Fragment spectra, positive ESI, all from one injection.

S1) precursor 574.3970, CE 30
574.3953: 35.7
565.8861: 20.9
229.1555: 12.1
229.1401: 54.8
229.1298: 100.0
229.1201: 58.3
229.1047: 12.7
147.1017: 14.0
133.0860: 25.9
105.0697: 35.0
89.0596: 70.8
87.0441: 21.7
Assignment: Low-mass fragments fit 147.1017 C7H15O3+, 133.0860 C6H13O3+, 105.0697 C8H9+, 89.0596 C4H9O2+, 87.0441 C4H7O2+. No formula scored well. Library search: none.

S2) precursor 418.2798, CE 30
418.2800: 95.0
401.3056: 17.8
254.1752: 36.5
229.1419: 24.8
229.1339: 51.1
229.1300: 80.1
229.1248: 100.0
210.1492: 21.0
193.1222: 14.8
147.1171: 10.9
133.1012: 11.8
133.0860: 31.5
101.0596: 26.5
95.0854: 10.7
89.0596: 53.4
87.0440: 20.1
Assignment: Low-mass fragments fit 147.1171 C11H15+, 133.1012 C10H13+, 133.0860 C6H13O3+, 101.0596 C5H9O2+, 95.0854 C7H11+, 89.0596 C4H9O2+, 87.0440 C4H7O2+. No formula scored well. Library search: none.

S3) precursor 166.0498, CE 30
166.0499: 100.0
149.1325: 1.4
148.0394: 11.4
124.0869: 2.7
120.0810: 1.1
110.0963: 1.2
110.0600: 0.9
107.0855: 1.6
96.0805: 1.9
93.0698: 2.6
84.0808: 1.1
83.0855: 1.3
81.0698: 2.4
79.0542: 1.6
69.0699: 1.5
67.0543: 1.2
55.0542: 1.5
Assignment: Ion C8H8NO3+, likely [M+H]+ of C8H7NO3; structure open.

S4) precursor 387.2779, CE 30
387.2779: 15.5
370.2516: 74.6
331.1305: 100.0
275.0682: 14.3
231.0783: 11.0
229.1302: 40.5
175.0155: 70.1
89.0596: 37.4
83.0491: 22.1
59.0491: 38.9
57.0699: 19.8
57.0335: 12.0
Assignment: Ion formula C17H40NO8+; adduct and structure open. The selected precursor is its M+1 isotope peak.

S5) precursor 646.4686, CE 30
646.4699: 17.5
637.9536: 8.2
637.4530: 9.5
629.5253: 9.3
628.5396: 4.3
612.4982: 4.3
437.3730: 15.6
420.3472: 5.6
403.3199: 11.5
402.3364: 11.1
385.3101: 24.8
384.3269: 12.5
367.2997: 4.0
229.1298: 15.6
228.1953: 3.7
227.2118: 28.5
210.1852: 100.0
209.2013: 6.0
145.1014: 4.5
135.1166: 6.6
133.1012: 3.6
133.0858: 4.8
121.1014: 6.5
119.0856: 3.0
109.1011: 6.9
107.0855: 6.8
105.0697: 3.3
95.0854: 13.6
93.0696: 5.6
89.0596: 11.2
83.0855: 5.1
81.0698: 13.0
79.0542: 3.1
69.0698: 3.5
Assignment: Low-mass fragments fit 135.1166 C10H15+, 121.1014 C9H13+, 109.1011 C8H13+, 107.0855 C8H11+, 95.0854 C7H11+, 93.0696 C7H9+, 89.0596 C4H9O2+, 83.0855 C6H11+, 81.0698 C6H9+. No formula scored well. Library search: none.

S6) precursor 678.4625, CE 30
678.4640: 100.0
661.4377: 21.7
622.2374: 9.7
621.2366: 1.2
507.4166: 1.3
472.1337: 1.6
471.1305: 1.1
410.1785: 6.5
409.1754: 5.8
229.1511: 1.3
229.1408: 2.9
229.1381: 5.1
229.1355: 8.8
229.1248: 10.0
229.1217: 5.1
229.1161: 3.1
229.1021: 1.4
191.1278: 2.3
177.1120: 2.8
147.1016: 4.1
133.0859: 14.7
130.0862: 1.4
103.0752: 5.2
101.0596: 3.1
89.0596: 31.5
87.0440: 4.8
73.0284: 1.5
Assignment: Low-mass fragments fit 147.1016 C7H15O3+, 133.0859 C6H13O3+, 103.0752 C5H11O2+, 101.0596 C5H9O2+, 89.0596 C4H9O2+, 87.0440 C4H7O2+. No formula scored well. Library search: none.

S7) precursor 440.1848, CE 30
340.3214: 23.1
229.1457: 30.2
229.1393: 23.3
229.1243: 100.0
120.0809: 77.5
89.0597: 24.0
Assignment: Low-mass fragments fit 120.0809 C8H10N+, 89.0597 C4H9O2+. No formula scored well. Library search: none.

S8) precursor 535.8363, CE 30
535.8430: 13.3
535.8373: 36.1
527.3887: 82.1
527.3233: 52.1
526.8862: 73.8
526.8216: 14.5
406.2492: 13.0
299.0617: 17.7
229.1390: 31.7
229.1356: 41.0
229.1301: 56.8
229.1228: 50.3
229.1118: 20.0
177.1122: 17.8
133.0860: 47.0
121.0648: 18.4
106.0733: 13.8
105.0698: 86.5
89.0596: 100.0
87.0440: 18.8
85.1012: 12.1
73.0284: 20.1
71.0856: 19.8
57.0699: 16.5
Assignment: Low-mass fragments fit 133.0860 C6H13O3+, 121.0648 C8H9O+, 105.0698 C8H9+, 89.0596 C4H9O2+, 87.0440 C4H7O2+, 85.1012 C6H13+, 73.0284 C3H5O2+, 71.0856 C5H11+, 57.0699 C4H9+. No formula scored well. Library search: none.

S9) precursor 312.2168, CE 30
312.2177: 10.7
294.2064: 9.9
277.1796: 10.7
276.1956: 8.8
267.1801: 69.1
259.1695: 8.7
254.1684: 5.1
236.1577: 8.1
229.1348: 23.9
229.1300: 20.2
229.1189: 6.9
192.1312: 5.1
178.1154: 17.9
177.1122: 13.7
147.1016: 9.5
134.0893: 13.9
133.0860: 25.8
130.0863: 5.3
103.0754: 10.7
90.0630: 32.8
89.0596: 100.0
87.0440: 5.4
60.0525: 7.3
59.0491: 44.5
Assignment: Ion C17H30NO4+, likely [M+H]+ of C17H29NO4; structure open. (p = 0.72).
Peaks:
  m/z 312.2177 C17H30NO4+ (precursor)
  m/z 294.2064 C17H28NO3+ (H2O lost)
  m/z 277.1796 C17H25O3+ (H2O + NH3 lost)
  m/z 276.1956 C17H26NO2+ (2 H2O lost)
  m/z 259.1695 C17H23O2+ (2 H2O + NH3 lost)
  m/z 147.1016 C7H15O3+
  m/z 130.0863 C6H12NO2+
  m/z 103.0754 C5H11O2+
  m/z 87.0440 C4H7O2+
  m/z 59.0491 C3H7O+

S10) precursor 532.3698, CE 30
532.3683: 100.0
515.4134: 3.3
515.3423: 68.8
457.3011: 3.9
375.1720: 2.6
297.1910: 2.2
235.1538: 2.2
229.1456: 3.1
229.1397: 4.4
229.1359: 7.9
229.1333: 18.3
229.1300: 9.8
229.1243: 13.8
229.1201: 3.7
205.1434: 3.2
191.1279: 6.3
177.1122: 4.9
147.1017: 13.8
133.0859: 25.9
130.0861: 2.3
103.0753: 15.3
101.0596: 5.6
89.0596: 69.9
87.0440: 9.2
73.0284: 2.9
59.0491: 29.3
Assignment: Ion C24H54NO11+, likely [M+NH4]+ of C24H50O11; structure open. Likely class: Organooxygen compounds. (p = 0.82).
Ranked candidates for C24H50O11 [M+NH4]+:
  COCCOCCOCCOCCOCCOCCOCCOCCOCCOCCOC(C)C, p=0.17
  none of these, p=0.83
Peaks:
  m/z 532.3683 C24H54NO11+ (precursor)
  m/z 515.3423 C24H51O11+ (NH3 lost)
  m/z 457.3011 C21H45O10+ (C3H9NO lost)
  m/z 205.1434 C10H21O4+
  m/z 191.1279 C9H19O4+
  m/z 177.1122 C8H17O4+
  m/z 147.1017 C7H15O3+
  m/z 133.0859 C6H13O3+
  m/z 103.0753 C5H11O2+
  m/z 101.0596 C5H9O2+
  m/z 89.0596 C4H9O2+
  m/z 87.0440 C4H7O2+
  m/z 73.0284 C3H5O2+
  m/z 59.0491 C3H7O+

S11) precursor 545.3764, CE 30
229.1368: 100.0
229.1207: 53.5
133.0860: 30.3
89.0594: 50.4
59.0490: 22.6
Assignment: Low-mass fragments fit 133.0860 C6H13O3+, 89.0594 C4H9O2+, 59.0490 C3H7O+. No formula scored well. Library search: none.

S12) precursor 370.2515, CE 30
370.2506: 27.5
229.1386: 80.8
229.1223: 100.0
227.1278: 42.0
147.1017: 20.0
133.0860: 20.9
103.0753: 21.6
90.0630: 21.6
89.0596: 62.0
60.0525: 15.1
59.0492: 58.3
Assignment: Ion formula C17H37O8+; adduct and structure open. The selected precursor is its M+1 isotope peak.

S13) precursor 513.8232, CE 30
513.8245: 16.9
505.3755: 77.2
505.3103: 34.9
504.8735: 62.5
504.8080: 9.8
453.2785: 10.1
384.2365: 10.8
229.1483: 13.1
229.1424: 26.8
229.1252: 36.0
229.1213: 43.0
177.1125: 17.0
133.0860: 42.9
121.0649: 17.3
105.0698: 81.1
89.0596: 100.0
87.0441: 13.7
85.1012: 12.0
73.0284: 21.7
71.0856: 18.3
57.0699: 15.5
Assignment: Low-mass fragments fit 133.0860 C6H13O3+, 121.0649 C8H9O+, 105.0698 C8H9+, 89.0596 C4H9O2+, 87.0441 C4H7O2+, 85.1012 C6H13+, 73.0284 C3H5O2+, 71.0856 C5H11+, 57.0699 C4H9+. No formula scored well. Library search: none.

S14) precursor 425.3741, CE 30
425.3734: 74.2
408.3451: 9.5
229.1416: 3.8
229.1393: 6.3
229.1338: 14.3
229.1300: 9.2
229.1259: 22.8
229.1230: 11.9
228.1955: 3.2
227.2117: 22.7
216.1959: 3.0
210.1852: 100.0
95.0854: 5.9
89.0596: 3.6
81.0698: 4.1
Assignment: Best ion formula, uncertain: C25H49N2O3+. (p = 0.83).
Peaks:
  m/z 425.3734 C25H49N2O3+ (precursor)
  m/z 227.2117 C13H27N2O+
  m/z 210.1852 C13H24NO+
  m/z 95.0854 C7H11+
  m/z 81.0698 C6H9+

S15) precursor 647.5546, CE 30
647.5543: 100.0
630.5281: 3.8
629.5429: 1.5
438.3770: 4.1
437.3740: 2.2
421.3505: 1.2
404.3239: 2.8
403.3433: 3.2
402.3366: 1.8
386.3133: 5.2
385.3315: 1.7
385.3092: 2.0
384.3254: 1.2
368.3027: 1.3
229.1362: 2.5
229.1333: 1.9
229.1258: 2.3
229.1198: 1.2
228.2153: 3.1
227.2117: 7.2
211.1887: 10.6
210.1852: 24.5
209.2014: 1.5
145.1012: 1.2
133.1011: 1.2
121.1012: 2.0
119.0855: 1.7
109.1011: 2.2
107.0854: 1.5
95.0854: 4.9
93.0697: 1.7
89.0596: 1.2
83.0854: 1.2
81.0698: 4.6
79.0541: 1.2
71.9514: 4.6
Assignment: Best ion formula, uncertain: C39H72N3O4+. The selected precursor is its M+1 isotope peak. (p = 0.81).

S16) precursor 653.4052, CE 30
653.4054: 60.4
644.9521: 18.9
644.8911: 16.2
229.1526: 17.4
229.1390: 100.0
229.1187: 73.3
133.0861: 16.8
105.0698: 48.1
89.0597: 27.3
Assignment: Low-mass fragments fit 133.0861 C6H13O3+, 105.0698 C8H9+, 89.0597 C4H9O2+. No formula scored well. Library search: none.
